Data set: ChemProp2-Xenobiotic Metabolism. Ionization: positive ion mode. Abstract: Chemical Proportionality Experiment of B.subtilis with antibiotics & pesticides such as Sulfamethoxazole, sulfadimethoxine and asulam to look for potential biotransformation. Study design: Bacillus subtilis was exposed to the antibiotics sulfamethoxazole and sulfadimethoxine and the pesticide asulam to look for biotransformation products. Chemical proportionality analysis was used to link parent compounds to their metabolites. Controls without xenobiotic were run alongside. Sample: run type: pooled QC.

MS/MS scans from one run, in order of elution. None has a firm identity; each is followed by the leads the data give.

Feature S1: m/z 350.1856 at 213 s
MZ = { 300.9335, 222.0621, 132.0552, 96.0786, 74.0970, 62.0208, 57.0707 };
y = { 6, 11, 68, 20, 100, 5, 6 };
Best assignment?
Small ions: 74.0970 C4H12N+, 57.0707 C4H9+.

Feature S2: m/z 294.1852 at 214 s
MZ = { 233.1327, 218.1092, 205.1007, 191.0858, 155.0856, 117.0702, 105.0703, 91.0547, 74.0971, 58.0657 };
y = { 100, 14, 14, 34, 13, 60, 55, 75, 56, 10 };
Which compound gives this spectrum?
[M+H]+ of C20H23NO, probably Amitriptylinoxide, C[N+](C)([O-])CCC=C1c2ccccc2CCc2ccccc21.
Ranked candidates for C20H23NO [M+H]+: Amitriptylinoxide, C[N+](C)([O-])CCC=C1c2ccccc2CCc2ccccc21 0.81; something else 0.19
Assigned peaks: m/z 58.0657 C3H8N+ dimethyliminium; m/z 74.0971 C4H12N+; m/z 91.0547 C7H7+ benzyl/tropylium; m/z 105.0703 C8H9+ (C12H15NO lost); m/z 117.0702 C9H9+ (C11H15NO lost); m/z 155.0856 C12H11+ (C8H13NO lost); m/z 191.0858 C15H11+ (C5H13NO lost); m/z 218.1092 C17H14+•; m/z 233.1327 C18H17+ (*CCC=C1c2ccccc2CCc2ccccc21)

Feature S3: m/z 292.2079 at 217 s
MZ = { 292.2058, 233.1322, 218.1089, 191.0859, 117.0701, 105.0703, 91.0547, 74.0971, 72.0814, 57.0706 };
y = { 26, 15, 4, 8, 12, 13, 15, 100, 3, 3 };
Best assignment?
Likely formula C21H25N ([M+H]+, ion C21H26N+). Likely class: Dibenzocycloheptenes.
Ranked candidates for C21H25N [M+H]+: CCN(C)CCC=C1c2ccccc2CCc2ccccc21 0.21; CC(C)NCCC=C1c2ccccc2CCc2ccccc21 0.16; something else 0.63
Assigned peaks: m/z 74.0971 C4H12N+; m/z 91.0547 C7H7+; m/z 105.0703 C8H9+ (C13H17N lost); m/z 117.0701 C9H9+ (C12H17N lost); m/z 191.0859 C15H11+ (C6H15N lost); m/z 233.1322 C18H17+ (C3H9N lost); m/z 292.2058 precursor

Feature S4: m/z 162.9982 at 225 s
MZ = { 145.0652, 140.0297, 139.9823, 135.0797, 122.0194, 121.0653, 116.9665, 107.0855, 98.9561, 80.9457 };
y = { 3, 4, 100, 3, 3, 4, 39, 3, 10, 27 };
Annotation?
Reads as inorganic or metal-containing ion.

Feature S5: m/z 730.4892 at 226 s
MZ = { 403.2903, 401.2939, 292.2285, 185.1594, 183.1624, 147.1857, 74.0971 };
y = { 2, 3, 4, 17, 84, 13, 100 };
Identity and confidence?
Ranked ion formulas (unconfirmed): C42H68NO9+ (score 0.49, explains 67%). Small ions: 74.0971 C4H12N+.

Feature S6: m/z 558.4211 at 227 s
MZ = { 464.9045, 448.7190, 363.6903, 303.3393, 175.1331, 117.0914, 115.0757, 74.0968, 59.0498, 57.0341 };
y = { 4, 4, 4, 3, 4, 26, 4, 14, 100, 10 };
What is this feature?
[M+NH4]+ of C27H56O10, probably PPG (9), CC(O)COC(C)COC(C)COC(C)COC(C)COC(C)COC(C)COC(C)COC(C)CO.
Ranked candidates for C27H56O10 [M+NH4]+: PPG (9), CC(O)COC(C)COC(C)COC(C)COC(C)COC(C)COC(C)COC(C)COC(C)CO 0.85; something else 0.15
Assigned peaks: m/z 57.0341 C3H5O+; m/z 59.0498 C3H7O+; m/z 115.0757 C6H11O2+; m/z 117.0914 C6H13O2+

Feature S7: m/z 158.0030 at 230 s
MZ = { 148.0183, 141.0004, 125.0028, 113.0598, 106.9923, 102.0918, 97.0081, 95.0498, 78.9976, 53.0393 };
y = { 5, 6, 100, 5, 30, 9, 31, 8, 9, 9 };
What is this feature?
Small ions: 53.0393 C4H5+.

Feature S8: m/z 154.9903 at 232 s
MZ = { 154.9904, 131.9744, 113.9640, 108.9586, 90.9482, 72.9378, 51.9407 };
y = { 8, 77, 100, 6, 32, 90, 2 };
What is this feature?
Reads as inorganic or metal-containing ion.

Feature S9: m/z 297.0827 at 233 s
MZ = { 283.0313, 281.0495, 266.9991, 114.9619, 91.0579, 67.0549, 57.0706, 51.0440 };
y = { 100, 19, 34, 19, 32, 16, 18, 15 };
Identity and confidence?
Probably not a sample metabolite as such: iron adduct ion, FeC10H25O4S+.

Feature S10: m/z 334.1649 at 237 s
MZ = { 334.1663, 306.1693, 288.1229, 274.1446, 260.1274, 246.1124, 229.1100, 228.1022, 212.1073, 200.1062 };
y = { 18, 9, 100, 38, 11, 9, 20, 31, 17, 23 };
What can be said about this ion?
Likely formula C18H23NO5 ([M+H]+, ion C18H24NO5+).
Assigned peaks: m/z 212.1073 C14H14NO+ (C4H10O4 lost); m/z 228.1022 C14H14NO2+ (C4H10O3 lost); m/z 229.1100 C14H15NO2+•; m/z 246.1124 C14H16NO3+ (C4H8O2 lost); m/z 274.1446 C16H20NO3+ (C2H4O2 lost); m/z 288.1229 C16H18NO4+ (C2H6O lost); m/z 334.1663 precursor

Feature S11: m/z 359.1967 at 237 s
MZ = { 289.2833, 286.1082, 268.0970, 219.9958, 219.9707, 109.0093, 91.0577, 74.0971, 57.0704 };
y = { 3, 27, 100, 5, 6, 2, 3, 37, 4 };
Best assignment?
Ranked ion formulas (unconfirmed): C20H27N2O4+ (score 0.24, explains 41%). Small ions: 74.0971 C4H12N+.

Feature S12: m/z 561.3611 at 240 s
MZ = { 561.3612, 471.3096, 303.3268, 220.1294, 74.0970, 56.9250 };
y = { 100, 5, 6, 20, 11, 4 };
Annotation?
Tentatively deferoxamine, CC(=O)N(O)CCCCCNC(=O)CCC(=O)N(O)CCCCCNC(=O)CCC(=O)N(O)CCCCCN or a related isomer (C25H48N6O8, [M+H]+).
Ranked candidates for C25H48N6O8 [M+H]+: deferoxamine, CC(=O)N(O)CCCCCNC(=O)CCC(=O)N(O)CCCCCNC(=O)CCC(=O)N(O)CCCCCN 0.48; something else 0.52
Assigned peaks: m/z 74.0970 C4H12N+; m/z 220.1294 C8H18N3O4+; m/z 561.3612 precursor

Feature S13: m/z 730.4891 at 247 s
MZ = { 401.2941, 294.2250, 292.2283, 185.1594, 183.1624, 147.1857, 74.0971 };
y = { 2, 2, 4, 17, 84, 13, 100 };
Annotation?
Ranked ion formulas (unconfirmed): C42H68NO9+ (score 0.46, explains 67%). Small ions: 74.0971 C4H12N+.

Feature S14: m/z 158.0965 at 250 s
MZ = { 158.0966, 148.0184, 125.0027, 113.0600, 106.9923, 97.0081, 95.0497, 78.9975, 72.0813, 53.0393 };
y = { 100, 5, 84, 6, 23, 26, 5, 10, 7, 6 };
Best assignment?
Small ions: 53.0393 C4H5+.

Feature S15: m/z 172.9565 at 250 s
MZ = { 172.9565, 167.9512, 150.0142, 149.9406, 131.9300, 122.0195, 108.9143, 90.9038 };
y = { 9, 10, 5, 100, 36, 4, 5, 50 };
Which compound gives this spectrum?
Reads as inorganic or metal-containing ion.

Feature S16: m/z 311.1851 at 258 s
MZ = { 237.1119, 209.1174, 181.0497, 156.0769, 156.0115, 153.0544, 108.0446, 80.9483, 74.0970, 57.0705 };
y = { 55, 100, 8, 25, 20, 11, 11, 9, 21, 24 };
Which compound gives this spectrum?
Likely formula C17H26O5 ([M+H]+, ion C17H27O5+). This scan alone may not settle the call.
Assigned peaks: m/z 57.0705 C4H9+; m/z 153.0544 C8H9O3+ (C9H18O2 lost); m/z 181.0497 C9H9O4+ (C8H18O lost); m/z 209.1174 C12H17O3+ (C5H10O2 lost); m/z 237.1119 C13H17O4+ (C4H10O lost)

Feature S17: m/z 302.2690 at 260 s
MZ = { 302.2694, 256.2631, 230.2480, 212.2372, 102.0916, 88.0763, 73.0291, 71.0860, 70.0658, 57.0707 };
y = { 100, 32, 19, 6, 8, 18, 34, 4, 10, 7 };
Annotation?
Likely formula C17H35NO3 ([M+H]+, ion C17H36NO3+).
Assigned peaks: m/z 57.0707 C4H9+; m/z 70.0658 C4H8N+; m/z 71.0860 C5H11+; m/z 73.0291 C3H5O2+; m/z 88.0763 C4H10NO+; m/z 102.0916 C5H12NO+; m/z 212.2372 C14H30N+ (C3H6O3 lost); m/z 230.2480 C14H32NO+ (C3H4O2 lost); m/z 302.2694 precursor

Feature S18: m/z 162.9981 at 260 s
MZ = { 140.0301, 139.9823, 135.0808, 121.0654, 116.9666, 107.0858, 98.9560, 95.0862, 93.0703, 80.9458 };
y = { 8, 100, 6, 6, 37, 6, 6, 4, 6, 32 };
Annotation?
Reads as inorganic or metal-containing ion.

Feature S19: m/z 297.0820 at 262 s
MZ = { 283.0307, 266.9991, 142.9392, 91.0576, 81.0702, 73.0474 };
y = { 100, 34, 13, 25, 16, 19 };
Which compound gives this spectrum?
Probably not a sample metabolite as such: iron adduct ion, FeC10H25O4S+.

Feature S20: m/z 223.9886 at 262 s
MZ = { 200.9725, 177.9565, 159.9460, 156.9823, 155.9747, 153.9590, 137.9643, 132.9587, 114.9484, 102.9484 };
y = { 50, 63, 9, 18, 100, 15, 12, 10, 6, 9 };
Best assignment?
Reads as inorganic or metal-containing ion.

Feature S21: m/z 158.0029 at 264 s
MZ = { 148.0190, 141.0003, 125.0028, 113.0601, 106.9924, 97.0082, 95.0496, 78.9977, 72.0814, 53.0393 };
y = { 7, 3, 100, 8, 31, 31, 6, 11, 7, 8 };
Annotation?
Small ions: 53.0393 C4H5+.

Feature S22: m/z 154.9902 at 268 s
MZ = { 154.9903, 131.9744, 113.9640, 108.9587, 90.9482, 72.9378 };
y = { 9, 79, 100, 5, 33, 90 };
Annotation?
Reads as inorganic or metal-containing ion.

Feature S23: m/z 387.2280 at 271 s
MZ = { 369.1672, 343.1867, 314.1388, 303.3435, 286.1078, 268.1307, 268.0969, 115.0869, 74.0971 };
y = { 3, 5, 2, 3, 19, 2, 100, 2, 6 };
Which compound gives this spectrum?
Ranked ion formulas (unconfirmed): C22H31N2O4+ (score 0.11, explains 34%). Small ions: 74.0971 C4H12N+.

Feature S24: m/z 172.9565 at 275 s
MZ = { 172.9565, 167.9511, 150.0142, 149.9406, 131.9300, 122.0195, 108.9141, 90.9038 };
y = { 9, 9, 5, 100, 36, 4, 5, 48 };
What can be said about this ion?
Reads as inorganic or metal-containing ion.

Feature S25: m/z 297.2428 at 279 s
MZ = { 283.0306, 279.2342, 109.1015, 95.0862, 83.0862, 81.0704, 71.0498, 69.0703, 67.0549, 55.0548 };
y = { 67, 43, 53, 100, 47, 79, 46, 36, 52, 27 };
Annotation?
A weak lead: FA 18:1;O2, C18H34O4, [M+H-H2O]+.
Assigned peaks: m/z 55.0548 C4H7+; m/z 67.0549 C5H7+; m/z 69.0703 C5H9+; m/z 71.0498 C4H7O+; m/z 81.0704 C6H9+; m/z 83.0862 C6H11+; m/z 95.0862 C7H11+; m/z 109.1015 C8H13+ (C10H20O3 lost)

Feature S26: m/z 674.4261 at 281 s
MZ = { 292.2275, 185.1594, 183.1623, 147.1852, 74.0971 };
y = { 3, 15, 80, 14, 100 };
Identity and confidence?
Ranked ion formulas (unconfirmed): C38H60NO9+ (score 0.31, explains 58%). Small ions: 74.0971 C4H12N+.

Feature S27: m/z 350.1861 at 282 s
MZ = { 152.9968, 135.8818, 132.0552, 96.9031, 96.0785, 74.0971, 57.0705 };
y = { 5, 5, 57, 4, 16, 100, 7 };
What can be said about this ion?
Small ions: 74.0971 C4H12N+, 57.0705 C4H9+.

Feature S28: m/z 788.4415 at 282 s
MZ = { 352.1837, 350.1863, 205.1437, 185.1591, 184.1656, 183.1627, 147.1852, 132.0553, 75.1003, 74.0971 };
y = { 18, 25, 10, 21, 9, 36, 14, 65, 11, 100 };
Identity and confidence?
Small ions: 74.0971 C4H12N+.

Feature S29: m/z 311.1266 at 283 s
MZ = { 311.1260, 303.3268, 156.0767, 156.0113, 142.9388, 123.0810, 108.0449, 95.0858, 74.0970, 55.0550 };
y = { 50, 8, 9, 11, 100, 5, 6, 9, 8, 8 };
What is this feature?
Small ions: 156.0767 C6H10N3O2+, 108.0449 C6H6NO+, 95.0858 C7H11+, 74.0970 C4H12N+, 55.0550 C4H7+.

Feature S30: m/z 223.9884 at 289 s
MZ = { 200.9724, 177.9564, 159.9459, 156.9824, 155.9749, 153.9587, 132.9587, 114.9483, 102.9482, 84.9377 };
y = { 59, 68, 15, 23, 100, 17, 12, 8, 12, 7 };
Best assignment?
Reads as inorganic or metal-containing ion.

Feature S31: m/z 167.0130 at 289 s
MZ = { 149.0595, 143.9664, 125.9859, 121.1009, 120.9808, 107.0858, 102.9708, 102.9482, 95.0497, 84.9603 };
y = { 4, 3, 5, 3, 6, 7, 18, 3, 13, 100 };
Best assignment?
Reads as inorganic or metal-containing ion.

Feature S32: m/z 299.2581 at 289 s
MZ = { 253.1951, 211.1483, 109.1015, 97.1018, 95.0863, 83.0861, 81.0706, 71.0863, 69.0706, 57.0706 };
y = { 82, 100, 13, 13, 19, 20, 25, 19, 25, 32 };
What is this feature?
Ion formula C18H35O3+; adduct and structure open.
Ranked candidates for C18H34O3 [M+H]+: FA 18:1+1O, CCCCCCCCC1OC1CCCCCCCC(=O)O 0.11; something else 0.89
Assigned peaks: m/z 57.0706 C4H9+; m/z 69.0706 C5H9+; m/z 71.0863 C5H11+; m/z 81.0706 C6H9+; m/z 83.0861 C6H11+; m/z 95.0863 C7H11+; m/z 97.1018 C7H13+; m/z 109.1015 C8H13+ (C10H22O3 lost)

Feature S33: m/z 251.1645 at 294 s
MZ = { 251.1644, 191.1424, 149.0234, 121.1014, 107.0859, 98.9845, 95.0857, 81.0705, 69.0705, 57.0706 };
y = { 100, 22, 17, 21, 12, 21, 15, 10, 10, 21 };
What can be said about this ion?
Ion formula C15H23O3+; adduct and structure open.
Assigned peaks: m/z 57.0706 C4H9+ (C11H14O3 lost); m/z 69.0705 C5H9+ (C10H14O3 lost); m/z 81.0705 C6H9+ (C9H14O3 lost); m/z 95.0857 C7H11+ (C8H12O3 lost); m/z 107.0859 C8H11+ (C7H12O3 lost); m/z 121.1014 C9H13+ (C6H10O3 lost); m/z 251.1644 precursor

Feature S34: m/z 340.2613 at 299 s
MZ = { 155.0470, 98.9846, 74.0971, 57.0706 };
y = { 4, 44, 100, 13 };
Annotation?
Ranked ion formulas (unconfirmed): C21H35NNaO+ (score 0.08, explains 96%). Small ions: 74.0971 C4H12N+, 57.0706 C4H9+.
